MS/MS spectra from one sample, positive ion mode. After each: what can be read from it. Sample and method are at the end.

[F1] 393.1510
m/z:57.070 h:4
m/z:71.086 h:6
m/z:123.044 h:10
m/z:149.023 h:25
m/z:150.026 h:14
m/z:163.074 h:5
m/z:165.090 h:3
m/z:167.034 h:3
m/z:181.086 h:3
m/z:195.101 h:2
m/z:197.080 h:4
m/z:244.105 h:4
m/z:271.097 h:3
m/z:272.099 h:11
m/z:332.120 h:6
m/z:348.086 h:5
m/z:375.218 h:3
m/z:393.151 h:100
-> Best ion formula, uncertain: C18H26NaO8+. RT = 4.7 min.
Annotated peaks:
  57.070 = C4H9+
  71.086 = C5H11+
  123.044 = C7H7O2+
  149.023 = C8H5O3+
  167.034 = C8H7O4+
  181.086 = C10H13O3+
  195.101 = C11H15O3+
  197.080 = C10H13O4+
  393.151 = C18H26NaO8+ precursor

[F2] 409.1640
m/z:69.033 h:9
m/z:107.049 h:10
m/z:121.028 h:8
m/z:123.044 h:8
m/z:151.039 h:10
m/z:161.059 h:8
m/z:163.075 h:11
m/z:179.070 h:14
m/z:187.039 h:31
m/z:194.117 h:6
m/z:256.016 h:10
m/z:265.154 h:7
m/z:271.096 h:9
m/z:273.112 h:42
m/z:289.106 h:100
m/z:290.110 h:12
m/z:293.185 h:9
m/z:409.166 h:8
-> C24H25O6+; most likely C24H24O6 as [M+H]+. No structure assigned. This scan alone may not settle the call. RT = 4.4 min.
Annotated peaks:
  69.033 = C4H5O+
  107.049 = C7H7O+
  121.028 = C7H5O2+
  123.044 = C7H7O2+
  151.039 = C8H7O3+
  161.059 = C10H9O2+
  163.075 = C10H11O2+
  179.070 = C10H11O3+
  187.039 = C11H7O3+
  271.096 = C16H15O4+
  273.112 = C16H17O4+
  289.106 = C16H17O5+
  409.166 = C24H25O6+ precursor

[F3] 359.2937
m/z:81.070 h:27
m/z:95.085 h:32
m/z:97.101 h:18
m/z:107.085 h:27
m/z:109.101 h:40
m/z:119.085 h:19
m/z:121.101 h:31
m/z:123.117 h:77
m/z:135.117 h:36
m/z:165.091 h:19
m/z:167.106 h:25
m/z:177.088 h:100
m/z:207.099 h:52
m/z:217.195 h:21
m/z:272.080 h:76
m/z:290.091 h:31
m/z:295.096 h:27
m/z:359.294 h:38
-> The ion is C24H39O2+. RT = 4.7 min.
Annotated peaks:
  81.070 = C6H9+
  95.085 = C7H11+
  97.101 = C7H13+
  107.085 = C8H11+
  109.101 = C8H13+
  119.085 = C9H11+
  123.117 = C9H15+
  135.117 = C10H15+
  165.091 = C10H13O2+
  167.106 = C10H15O2+
  217.195 = C16H25+
  359.294 = C24H39O2+ precursor

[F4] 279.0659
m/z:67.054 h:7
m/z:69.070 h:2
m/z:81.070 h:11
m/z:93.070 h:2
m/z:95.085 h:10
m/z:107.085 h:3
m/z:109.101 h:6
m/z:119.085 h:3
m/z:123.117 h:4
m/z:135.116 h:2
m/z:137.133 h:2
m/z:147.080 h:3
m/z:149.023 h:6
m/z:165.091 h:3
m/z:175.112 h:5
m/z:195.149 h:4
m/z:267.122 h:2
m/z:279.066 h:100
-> C12H16NaO4S+; most likely C12H16O4S as [M+Na]+. No structure assigned. This ion alone may not settle the call. RT = 4.7 min.
Annotated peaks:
  67.054 = C5H7+
  69.070 = C5H9+
  81.070 = C6H9+
  93.070 = C7H9+
  95.085 = C7H11+
  107.085 = C8H11+
  109.101 = C8H13+
  119.085 = C9H11+
  123.117 = C9H15+
  135.116 = C10H15+
  147.080 = C10H11O+
  149.023 = C8H5O3+
  165.091 = C10H13O2+
  175.112 = C12H15O+
  279.066 = C12H16NaO4S+ precursor

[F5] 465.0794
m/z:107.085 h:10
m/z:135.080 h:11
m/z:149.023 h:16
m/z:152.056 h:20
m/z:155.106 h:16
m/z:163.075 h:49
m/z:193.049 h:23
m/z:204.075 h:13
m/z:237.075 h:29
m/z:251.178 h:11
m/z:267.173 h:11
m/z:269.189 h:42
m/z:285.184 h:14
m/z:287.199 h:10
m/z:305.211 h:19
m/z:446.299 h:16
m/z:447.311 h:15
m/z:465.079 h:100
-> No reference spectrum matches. No formula scored well. Fragments with one fitting formula: 155.106 C9H15O2+, 135.080 C9H11O+, 107.085 C8H11+. RT = 4.3 min

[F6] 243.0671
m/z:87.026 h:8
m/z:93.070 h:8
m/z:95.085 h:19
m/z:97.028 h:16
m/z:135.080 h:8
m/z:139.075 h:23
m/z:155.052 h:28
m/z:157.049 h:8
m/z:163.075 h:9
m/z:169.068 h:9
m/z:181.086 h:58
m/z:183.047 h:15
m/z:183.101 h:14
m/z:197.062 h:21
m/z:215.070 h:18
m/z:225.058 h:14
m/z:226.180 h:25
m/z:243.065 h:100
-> Best ion formula, uncertain: C14H11O4+. RT = 4.6 min

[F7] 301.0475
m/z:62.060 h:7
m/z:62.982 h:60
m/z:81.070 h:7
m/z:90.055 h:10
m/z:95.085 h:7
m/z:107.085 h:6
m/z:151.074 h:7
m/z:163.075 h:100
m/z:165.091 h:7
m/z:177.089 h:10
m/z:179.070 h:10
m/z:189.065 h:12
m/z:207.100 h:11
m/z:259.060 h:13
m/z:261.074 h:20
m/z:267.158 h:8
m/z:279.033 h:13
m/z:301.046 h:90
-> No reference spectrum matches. No formula scored well. Fragments with one fitting formula: 107.085 C8H11+, 95.085 C7H11+, 90.055 C3H8NO2+, 81.070 C6H9+, 62.060 C2H8NO+. RT = 4.7 min

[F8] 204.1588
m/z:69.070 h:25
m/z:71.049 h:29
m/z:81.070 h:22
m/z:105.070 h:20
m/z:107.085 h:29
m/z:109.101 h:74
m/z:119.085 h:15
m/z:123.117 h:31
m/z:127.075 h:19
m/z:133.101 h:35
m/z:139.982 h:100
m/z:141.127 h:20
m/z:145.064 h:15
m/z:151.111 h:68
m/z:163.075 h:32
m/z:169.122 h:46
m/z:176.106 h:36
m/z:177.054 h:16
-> Best ion formula, uncertain: C10H22NO3+. RT = 4.0 min.
Annotated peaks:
  69.070 = C5H9+
  71.049 = C4H7O+
  81.070 = C6H9+
  105.070 = C8H9+ (loss of C2H13NO3)
  107.085 = C8H11+ (loss of C2H11NO3)
  109.101 = C8H13+ (loss of C2H9NO3)
  119.085 = C9H11+ (loss of CH11NO3)
  123.117 = C9H15+ (loss of CH7NO3)
  127.075 = C7H11O2+ (loss of C3H11NO)
  133.101 = C10H13+ (loss of H9NO3)
  141.127 = C9H17O+ (loss of CH5NO2)
  151.111 = C10H15O+ (loss of 2 H2O + NH3)
  169.122 = C10H17O2+ (loss of H2O + NH3)

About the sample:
Organism or sample type: Alternaria
Mass spectrometer: Q Exactive
Preparation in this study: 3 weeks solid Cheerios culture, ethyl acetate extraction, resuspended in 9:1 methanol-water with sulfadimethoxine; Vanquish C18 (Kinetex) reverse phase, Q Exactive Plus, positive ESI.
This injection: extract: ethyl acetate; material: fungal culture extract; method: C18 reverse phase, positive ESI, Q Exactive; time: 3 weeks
Study: Chemical and Genetic Fungal Diversity
